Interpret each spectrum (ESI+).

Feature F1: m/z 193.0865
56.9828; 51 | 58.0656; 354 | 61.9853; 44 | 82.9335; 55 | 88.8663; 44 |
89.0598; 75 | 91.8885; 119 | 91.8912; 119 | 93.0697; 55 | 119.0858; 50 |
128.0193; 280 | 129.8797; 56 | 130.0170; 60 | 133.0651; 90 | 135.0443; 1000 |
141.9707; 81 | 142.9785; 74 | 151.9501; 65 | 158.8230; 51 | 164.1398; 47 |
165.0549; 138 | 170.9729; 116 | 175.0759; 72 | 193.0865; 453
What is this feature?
Ion C11H13O3+, likely [M+H]+ of C11H12O3; structure open. (p = 0.82). Eluted at 172 s.
Candidates for C11H12O3 [M+H]+, with the chance of each: Piperonyl acetone, CC(=O)CCc1ccc2c(c1)OCO2: 0.09; Helional, CC(C=O)Cc1ccc2c(c1)OCO2: 0.06; something else: 0.85
Peaks: 193.0865 C11H13O3+ precursor; 175.0759 C11H11O2+ (loss of H2O); 165.0549 C9H9O3+ (loss of C2H4); 135.0443 C8H7O2+ (loss of C3H6O); 133.0651 C9H9O+ (loss of C2H4O2); 119.0858 C9H11+ (loss of C2H2O3); 93.0697 C7H9+

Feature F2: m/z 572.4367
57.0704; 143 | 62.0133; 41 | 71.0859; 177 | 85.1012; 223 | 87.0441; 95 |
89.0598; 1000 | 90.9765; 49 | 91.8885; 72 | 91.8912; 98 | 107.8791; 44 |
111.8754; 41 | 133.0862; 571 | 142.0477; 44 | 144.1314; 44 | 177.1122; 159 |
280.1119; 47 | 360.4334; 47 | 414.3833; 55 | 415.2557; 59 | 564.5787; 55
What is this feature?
Tentatively CCCCCCCCCCOCCOCCOCCOCCOCCOCCOCCOCCOCCO or a related isomer (C28H58O10, [M+NH4]+). Class: Organooxygen compounds. (p = 0.51). Eluted at 313 s.
Candidates for C28H58O10 [M+NH4]+, with the chance of each: CCCCCCCCCCOCCOCCOCCOCCOCCOCCOCCOCCOCCO: 0.51; CC(C)CCCCCCCOCCOCCOCCOCCOCCOCCOCCOCCOCCO: 0.04; something else: 0.45
Peaks: 415.2557 C18H39O10+; 177.1122 C8H17O4+; 133.0862 C6H13O3+; 89.0598 C4H9O2+; 87.0441 C4H7O2+; 85.1012 C6H13+; 71.0859 C5H11+; 57.0704 C4H9+

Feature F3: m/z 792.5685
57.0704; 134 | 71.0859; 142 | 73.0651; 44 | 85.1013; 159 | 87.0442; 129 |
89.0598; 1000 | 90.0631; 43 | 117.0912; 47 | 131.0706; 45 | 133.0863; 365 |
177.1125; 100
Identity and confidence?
Tentatively CCCCCCCCCCOCCOCCOCCOCCOCCOCCOCCOCCOCCOCCOCCOCCOCCOCCO or a related isomer (C38H78O15, [M+NH4]+). Class: Organooxygen compounds. (p = 0.69). Eluted at 314 s.
Candidates for C38H78O15 [M+NH4]+, with the chance of each: CCCCCCCCCCOCCOCCOCCOCCOCCOCCOCCOCCOCCOCCOCCOCCOCCOCCO: 0.69; something else: 0.31
Peaks: 177.1125 C8H17O4+; 133.0863 C6H13O3+; 131.0706 C6H11O3+; 117.0912 C6H13O2+; 89.0598 C4H9O2+; 87.0442 C4H7O2+; 85.1013 C6H13+; 73.0651 C4H9O+; 71.0859 C5H11+; 57.0704 C4H9+

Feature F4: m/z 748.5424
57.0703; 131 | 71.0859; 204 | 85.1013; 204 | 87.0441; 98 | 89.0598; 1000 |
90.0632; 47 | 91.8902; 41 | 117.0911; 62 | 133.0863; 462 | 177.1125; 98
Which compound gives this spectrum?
Tentatively CCCCCCCCCCOCCOCCOCCOCCOCCOCCOCCOCCOCCOCCOCCOCCOCCO or a related isomer (C36H74O14, [M+NH4]+). Class: Organooxygen compounds. (p = 0.60). Eluted at 315 s.
Candidates for C36H74O14 [M+NH4]+, with the chance of each: CCCCCCCCCCOCCOCCOCCOCCOCCOCCOCCOCCOCCOCCOCCOCCOCCO: 0.60; something else: 0.40
Peaks: 177.1125 C8H17O4+; 133.0863 C6H13O3+; 117.0911 C6H13O2+; 89.0598 C4H9O2+; 87.0441 C4H7O2+; 85.1013 C6H13+; 71.0859 C5H11+; 57.0703 C4H9+

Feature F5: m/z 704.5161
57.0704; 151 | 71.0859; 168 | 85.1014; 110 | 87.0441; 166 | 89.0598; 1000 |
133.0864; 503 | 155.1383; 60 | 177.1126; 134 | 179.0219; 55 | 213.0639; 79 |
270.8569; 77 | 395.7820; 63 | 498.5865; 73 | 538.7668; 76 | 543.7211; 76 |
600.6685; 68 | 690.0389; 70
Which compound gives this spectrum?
Tentatively CCCCCCCCCCOCCOCCOCCOCCOCCOCCOCCOCCOCCOCCOCCOCCO or a related isomer (C34H70O13, [M+NH4]+). Class: Organooxygen compounds. (p = 0.55). Eluted at 317 s.
Candidates for C34H70O13 [M+NH4]+, with the chance of each: CCCCCCCCCCOCCOCCOCCOCCOCCOCCOCCOCCOCCOCCOCCOCCO: 0.55; something else: 0.45
Peaks: 177.1126 C8H17O4+; 133.0864 C6H13O3+; 89.0598 C4H9O2+; 87.0441 C4H7O2+; 85.1014 C6H13+; 71.0859 C5H11+; 57.0704 C4H9+

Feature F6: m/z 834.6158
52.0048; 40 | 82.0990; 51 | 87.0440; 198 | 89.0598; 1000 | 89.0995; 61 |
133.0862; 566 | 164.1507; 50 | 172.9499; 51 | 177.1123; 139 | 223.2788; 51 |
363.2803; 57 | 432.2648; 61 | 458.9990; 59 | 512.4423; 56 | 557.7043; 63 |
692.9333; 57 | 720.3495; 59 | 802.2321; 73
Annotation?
Tentatively CCCCCCCCCCCCCOCCOCCOCCOCCOCCOCCOCCOCCOCCOCCOCCOCCOCCOCCO or a related isomer (C41H84O15, [M+NH4]+). (p = 0.65). Eluted at 363 s.
Candidates for C41H84O15 [M+NH4]+, with the chance of each: CCCCCCCCCCCCCOCCOCCOCCOCCOCCOCCOCCOCCOCCOCCOCCOCCOCCOCCO: 0.65; something else: 0.35
Peaks: 177.1123 C8H17O4+; 133.0862 C6H13O3+; 89.0598 C4H9O2+; 87.0440 C4H7O2+

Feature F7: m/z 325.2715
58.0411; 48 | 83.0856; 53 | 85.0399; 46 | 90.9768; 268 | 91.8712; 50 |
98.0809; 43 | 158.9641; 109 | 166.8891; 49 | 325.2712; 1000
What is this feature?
By mass alone: 85.0399 C3H5N2O+, 83.0856 C6H11+. Formula: undetermined. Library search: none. Eluted at 406 s.

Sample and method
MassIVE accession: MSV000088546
